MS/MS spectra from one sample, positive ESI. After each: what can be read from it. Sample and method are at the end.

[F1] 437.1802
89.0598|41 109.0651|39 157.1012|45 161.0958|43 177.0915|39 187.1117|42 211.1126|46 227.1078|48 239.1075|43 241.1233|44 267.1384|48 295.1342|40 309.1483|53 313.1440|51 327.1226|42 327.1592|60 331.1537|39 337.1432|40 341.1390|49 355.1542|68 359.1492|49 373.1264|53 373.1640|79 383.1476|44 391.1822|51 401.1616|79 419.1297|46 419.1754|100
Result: Fragments: 373.1640 C21H25O6+, 355.1542 C21H23O5+, 341.1390 C20H21O5+, 327.1592 C20H23O4+, 313.1440 C19H21O4+, 309.1483 C20H21O3+. Ion C22H29O9+, likely [M+H]+ of C22H28O9; structure open. Estimated probability 0.86. RT = 5.2 min

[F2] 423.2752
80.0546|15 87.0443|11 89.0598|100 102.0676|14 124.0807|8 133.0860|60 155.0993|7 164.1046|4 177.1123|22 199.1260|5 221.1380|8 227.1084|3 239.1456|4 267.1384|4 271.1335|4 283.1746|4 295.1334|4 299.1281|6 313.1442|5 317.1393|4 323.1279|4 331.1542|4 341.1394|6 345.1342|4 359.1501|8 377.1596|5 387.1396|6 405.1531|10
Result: Candidate ion formulas, none certain: C24H39O6+ (51% of fragment height). By mass alone: 133.0860 C6H13O3+, 89.0598 C4H9O2+, 87.0443 C4H7O2+. Commonly read as 133.0860 (polyethylene glycol unit), 89.0598 (polyethylene glycol unit), though other structures fit. RT = 5.2 min

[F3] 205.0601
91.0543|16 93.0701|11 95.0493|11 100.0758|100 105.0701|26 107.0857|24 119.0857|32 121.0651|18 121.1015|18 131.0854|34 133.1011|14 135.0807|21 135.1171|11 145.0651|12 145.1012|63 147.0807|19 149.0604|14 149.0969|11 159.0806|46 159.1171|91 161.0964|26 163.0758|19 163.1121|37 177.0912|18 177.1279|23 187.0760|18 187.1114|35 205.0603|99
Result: Composition C6H15NaO4P+; not identified further. Another ion of the same compound would help confirm this. Much of the strong signal is not assigned to this ion. RT = 5.4 min

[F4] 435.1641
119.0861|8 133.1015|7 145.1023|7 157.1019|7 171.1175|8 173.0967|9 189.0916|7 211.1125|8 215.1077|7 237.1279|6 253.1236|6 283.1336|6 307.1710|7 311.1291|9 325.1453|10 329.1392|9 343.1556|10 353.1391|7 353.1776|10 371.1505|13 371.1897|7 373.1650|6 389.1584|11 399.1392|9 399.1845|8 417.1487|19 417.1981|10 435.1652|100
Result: Ion C22H27O9+, likely [M+H]+ of C22H26O9; structure open. A better scan would help confirm this. Estimated probability 0.72. RT = 5.5 min

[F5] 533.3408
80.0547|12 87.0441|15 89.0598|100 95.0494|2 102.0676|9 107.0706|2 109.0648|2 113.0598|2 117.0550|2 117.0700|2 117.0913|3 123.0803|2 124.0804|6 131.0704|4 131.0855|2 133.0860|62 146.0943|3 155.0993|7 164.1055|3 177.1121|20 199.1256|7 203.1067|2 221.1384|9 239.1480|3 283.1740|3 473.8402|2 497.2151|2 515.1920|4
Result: By mass alone: 133.0860 C6H13O3+, 89.0598 C4H9O2+, 87.0441 C4H7O2+. Commonly read as 133.0860 (polyethylene glycol unit), 89.0598 (polyethylene glycol unit), though other structures fit. RT = 5.7 min

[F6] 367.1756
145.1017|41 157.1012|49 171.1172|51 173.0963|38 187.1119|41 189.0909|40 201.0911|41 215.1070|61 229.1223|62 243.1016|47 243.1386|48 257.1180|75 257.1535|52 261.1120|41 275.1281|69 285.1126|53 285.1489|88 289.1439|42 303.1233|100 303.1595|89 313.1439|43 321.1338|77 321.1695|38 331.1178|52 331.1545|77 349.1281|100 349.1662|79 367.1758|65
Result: Fragments: 303.1595 C18H23O4+, 303.1233 C17H19O5+. Ion C19H27O7+, likely [M+H]+ of C19H26O7; structure open. Estimated probability 0.92. RT = 5.4 min

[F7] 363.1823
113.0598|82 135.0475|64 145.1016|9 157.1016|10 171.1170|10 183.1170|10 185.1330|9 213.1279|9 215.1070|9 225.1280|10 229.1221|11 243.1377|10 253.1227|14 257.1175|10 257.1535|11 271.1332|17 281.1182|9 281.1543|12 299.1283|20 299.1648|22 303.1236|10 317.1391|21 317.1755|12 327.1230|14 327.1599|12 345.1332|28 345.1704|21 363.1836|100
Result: By mass alone: 171.1170 C13H15+, 157.1016 C12H13+, 113.0598 C6H9O2+. RT = 5.6 min

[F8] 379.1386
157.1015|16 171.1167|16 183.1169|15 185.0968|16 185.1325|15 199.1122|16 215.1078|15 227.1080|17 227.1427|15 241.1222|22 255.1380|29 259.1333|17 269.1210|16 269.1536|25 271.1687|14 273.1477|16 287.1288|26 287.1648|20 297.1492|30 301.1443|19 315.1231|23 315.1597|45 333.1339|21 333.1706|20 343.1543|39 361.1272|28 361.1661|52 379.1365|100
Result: Losses from the precursor: H2O to 361.1272, CH2O2 to 333.1339, CH2O2 + H2O to 315.1231. By mass alone: 171.1167 C13H15+, 157.1015 C12H13+. RT = 5.6 min

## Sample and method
Source given for the study: environmental samples
Acquired on: Q Exactive
Material: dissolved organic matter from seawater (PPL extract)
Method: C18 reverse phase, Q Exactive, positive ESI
Extract: solid phase extraction (PPL), methanol
Study: Lab ETNP 2017 and 2018
Tags: DOM, marine metabolomes
